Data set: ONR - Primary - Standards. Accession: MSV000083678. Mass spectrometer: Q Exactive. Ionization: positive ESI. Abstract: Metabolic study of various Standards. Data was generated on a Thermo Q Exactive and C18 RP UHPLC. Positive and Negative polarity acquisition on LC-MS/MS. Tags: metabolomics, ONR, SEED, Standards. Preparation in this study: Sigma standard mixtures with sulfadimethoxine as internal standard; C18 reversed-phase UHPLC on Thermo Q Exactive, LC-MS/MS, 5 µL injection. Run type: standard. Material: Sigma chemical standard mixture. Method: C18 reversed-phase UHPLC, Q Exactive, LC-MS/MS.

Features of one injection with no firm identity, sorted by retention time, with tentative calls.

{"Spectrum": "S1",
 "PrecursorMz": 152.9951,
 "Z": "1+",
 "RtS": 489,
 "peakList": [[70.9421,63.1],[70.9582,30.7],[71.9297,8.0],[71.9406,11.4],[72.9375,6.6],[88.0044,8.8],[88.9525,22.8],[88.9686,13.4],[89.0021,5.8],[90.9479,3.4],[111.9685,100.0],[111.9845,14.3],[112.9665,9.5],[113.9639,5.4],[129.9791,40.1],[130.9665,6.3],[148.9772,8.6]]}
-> Reads as inorganic or metal-containing ion. (p = 0.80)

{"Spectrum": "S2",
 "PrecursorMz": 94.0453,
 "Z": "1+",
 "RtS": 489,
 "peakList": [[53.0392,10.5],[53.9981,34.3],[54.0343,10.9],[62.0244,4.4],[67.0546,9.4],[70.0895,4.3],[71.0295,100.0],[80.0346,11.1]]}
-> No annotation.

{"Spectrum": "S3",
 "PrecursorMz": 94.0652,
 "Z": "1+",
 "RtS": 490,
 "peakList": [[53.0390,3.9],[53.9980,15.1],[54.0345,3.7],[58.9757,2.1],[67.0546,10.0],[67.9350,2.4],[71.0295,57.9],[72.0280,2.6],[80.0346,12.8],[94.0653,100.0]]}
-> Tentative composition C6H8N+.

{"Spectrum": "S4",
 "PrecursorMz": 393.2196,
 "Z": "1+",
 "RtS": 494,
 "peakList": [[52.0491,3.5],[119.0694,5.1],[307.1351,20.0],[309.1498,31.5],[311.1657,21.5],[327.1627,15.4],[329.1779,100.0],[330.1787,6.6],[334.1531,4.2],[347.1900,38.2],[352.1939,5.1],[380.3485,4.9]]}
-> Candidate ion formulas, none certain: C24H29N2O3+ (70% of fragment height).

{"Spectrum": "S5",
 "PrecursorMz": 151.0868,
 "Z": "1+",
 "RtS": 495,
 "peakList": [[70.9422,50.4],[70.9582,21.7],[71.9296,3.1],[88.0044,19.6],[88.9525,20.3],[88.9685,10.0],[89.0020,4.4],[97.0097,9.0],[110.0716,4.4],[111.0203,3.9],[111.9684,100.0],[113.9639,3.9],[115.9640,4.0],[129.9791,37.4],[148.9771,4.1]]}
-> Tentative composition C8H11N2O+. A better scan would help confirm this. Much of the strong signal is not assigned to this ion.

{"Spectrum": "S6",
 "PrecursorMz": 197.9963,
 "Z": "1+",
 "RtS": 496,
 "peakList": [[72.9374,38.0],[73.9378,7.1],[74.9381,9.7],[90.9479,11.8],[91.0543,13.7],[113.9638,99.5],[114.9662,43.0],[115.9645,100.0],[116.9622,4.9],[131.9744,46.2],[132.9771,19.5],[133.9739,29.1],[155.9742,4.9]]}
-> Reads as inorganic or metal-containing ion. (p = 0.80)

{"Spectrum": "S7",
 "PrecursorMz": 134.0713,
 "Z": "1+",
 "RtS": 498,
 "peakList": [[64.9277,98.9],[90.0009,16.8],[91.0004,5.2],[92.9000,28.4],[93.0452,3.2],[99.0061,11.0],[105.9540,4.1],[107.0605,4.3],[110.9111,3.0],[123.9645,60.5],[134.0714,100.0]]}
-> Reads as inorganic or metal-containing ion. (p = 0.80)

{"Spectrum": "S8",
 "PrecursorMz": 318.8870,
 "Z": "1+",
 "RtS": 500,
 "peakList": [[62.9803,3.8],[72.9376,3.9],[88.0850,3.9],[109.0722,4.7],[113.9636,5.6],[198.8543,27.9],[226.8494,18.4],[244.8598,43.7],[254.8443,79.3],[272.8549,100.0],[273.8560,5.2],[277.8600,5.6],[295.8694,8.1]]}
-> Reads as inorganic or metal-containing ion. (p = 0.80)

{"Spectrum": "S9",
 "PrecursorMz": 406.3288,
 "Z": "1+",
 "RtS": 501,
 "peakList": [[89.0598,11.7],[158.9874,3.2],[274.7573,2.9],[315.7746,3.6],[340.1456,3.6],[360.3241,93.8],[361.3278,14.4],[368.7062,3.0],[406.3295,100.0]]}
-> Tentative composition C23H45NNaO3+. A better scan would help confirm this. (p = 0.83).
Fragment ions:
- 406.3295 = C23H45NNaO3+ precursor
- 360.3241 = C22H43NNaO+ loss of CH2O2

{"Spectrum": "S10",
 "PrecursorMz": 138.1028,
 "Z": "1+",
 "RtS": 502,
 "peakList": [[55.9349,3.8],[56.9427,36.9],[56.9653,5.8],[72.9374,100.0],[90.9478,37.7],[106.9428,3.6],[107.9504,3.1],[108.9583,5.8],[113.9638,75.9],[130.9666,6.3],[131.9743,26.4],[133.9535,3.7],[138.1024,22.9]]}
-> Reads as inorganic or metal-containing ion. (p = 0.80)

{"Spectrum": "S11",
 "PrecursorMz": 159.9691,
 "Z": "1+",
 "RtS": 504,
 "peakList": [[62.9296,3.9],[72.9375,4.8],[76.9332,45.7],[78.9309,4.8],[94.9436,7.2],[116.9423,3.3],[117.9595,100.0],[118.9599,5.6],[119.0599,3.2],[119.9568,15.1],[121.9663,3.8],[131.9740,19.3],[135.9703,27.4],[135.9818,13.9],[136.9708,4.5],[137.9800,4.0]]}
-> Reads as inorganic or metal-containing ion. (p = 0.80)

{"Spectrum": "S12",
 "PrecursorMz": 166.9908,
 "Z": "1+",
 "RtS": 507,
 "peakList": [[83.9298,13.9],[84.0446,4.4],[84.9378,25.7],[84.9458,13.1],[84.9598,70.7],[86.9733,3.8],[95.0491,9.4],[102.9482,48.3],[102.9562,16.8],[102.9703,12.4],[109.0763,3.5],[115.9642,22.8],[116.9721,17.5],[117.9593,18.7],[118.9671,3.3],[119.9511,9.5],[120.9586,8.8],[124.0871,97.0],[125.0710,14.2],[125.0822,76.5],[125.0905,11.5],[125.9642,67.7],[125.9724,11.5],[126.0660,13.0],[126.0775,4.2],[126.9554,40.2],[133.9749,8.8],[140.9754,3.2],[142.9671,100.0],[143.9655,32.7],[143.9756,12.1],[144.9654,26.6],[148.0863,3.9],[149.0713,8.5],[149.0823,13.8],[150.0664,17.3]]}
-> Reads as inorganic or metal-containing ion. (p = 0.80)

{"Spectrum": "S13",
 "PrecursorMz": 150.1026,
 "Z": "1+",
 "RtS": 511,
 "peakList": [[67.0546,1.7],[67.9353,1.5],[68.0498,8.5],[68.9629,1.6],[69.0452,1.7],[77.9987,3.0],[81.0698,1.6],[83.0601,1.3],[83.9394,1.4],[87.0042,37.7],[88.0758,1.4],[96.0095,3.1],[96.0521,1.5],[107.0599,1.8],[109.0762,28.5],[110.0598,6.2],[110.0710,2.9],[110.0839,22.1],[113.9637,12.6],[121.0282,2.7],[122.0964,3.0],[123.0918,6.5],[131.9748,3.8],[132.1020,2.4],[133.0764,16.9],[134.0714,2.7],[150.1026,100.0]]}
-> The ion is C8H12N3+. (p = 1.00).
Fragment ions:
- 150.1026 = C8H12N3+ precursor
- 134.0714 = C7H8N3+ loss of CH4
- 133.0764 = C8H9N2+ loss of NH3
- 123.0918 = C7H11N2+ loss of HCN
- 110.0710 = C5H8N3+ loss of C3H4
- 109.0762 = C6H9N2+ loss of C2H3N
- 107.0599 = C6H7N2+ loss of C2H5N
- 81.0698 = C6H9+ loss of C2H3N3
- 69.0452 = C3H5N2+ loss of C5H7N
- 68.0498 = C4H6N+ loss of C4H6N2
- 67.0546 = C5H7+ loss of C3H5N3

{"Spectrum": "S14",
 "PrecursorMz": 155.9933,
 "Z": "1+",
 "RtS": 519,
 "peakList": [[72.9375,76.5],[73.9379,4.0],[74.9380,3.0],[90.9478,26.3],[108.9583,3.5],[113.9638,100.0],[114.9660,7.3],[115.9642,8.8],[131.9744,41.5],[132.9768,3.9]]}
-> Reads as inorganic or metal-containing ion. (p = 0.80)

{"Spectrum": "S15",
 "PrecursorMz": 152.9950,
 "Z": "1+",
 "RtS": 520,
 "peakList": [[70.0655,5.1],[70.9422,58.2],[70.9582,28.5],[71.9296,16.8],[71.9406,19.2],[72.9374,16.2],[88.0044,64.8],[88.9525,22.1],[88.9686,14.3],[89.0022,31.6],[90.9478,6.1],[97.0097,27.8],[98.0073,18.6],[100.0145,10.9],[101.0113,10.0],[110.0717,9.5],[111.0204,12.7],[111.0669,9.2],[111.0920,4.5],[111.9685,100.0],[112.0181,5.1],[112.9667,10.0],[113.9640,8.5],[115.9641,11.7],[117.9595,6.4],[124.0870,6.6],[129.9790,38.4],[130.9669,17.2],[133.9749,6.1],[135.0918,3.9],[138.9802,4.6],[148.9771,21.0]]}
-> Reads as inorganic or metal-containing ion. (p = 0.80)

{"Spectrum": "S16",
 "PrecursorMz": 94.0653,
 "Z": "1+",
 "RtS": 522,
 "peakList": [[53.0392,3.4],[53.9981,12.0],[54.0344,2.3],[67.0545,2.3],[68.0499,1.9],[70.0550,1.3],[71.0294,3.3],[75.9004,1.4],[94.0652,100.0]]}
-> Tentative composition C6H8N+.
